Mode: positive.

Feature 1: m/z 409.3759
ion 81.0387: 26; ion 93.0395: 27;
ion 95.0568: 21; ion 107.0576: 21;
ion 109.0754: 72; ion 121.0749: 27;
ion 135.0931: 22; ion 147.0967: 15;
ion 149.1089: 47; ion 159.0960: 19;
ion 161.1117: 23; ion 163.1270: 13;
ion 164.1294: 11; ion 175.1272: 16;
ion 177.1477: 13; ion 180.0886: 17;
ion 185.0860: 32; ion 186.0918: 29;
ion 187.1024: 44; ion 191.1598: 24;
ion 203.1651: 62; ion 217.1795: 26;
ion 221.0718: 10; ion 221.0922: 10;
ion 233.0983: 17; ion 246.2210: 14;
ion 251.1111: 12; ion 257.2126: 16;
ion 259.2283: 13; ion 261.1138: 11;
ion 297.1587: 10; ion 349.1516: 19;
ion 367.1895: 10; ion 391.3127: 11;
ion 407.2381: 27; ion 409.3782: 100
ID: By mass alone: 109.0754 C6H9N2+. Elutes at 593 s.

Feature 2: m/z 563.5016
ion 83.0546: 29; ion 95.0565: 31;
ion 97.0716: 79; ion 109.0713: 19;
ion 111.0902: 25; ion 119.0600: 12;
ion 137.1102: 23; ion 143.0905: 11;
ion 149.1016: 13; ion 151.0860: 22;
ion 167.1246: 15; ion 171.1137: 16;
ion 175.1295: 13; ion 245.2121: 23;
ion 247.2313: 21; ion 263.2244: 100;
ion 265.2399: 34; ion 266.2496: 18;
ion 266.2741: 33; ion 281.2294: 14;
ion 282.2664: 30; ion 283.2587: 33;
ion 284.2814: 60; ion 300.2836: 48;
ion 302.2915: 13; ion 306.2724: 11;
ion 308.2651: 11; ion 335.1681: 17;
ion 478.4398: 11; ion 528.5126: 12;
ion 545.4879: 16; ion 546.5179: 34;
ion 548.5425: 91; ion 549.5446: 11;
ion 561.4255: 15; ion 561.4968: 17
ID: Precursor loses H2O to 545.4879. By mass alone: 119.0600 C7H7N2+. Elutes at 602 s.

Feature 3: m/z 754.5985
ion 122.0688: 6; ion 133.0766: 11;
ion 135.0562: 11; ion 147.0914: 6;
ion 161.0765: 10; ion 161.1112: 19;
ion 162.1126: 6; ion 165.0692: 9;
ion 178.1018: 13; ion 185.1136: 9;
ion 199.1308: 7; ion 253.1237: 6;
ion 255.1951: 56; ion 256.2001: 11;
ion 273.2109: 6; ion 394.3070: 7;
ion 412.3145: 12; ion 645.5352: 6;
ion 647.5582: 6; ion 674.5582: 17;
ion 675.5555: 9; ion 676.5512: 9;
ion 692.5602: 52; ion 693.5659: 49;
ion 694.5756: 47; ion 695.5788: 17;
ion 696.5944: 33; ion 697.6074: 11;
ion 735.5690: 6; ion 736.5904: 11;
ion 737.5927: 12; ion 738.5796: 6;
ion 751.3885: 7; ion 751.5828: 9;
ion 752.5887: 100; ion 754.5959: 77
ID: Precursor loses C2H4O2 to 694.5756. By mass alone: 147.0914 C9H11N2+. Elutes at 607 s.

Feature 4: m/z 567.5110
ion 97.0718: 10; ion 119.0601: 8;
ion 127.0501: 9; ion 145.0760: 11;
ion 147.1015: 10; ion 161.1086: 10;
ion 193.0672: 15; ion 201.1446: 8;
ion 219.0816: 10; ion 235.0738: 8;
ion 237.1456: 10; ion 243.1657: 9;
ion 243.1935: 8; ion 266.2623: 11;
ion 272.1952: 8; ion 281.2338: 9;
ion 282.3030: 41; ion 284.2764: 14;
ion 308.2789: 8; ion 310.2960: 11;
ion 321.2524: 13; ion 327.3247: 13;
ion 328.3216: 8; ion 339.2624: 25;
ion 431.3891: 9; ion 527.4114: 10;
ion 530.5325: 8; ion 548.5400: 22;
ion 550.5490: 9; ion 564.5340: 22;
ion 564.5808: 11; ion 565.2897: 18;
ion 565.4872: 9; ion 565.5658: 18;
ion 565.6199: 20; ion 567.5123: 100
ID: By mass alone: 145.0760 C9H9N2+, 127.0501 C5H7N2O2+, 119.0601 C7H7N2+. Elutes at 612 s.

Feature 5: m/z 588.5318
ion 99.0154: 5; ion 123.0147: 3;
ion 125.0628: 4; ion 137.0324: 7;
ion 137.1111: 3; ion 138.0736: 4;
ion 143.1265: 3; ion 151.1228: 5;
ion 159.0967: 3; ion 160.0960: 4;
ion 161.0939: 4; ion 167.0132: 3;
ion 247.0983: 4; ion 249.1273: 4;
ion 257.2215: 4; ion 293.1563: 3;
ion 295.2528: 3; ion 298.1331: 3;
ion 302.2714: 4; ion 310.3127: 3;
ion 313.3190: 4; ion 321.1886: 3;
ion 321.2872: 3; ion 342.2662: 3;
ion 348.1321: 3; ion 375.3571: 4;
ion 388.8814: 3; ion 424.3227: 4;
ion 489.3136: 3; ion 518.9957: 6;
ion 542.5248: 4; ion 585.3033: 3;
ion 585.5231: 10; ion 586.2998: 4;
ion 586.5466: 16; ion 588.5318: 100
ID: Precursor loses CH2O2 to 542.5248. By mass alone: 151.1228 C9H15N2+. Elutes at 627 s.

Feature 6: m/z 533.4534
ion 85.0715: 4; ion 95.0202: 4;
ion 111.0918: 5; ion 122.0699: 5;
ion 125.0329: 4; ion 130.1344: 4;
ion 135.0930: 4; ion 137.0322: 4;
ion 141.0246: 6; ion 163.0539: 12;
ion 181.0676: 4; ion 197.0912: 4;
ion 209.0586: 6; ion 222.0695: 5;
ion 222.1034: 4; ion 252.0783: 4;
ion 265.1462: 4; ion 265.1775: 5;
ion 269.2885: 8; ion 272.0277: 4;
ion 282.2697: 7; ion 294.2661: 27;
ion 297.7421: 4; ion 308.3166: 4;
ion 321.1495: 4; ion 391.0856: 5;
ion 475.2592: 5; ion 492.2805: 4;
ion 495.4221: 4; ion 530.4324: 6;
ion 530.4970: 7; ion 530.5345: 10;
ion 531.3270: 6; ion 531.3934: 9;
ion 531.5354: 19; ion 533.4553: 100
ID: By mass alone: 130.1344 C6H16N3+, 111.0918 C6H11N2+. Elutes at 630 s.

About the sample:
Organism: Homo sapiens
Mass spectrometer: maXis
Run details: material: feces on swab; treatment: storage in 100% ethanol
Project: 20200205 FecalKit LCMS Evaluation
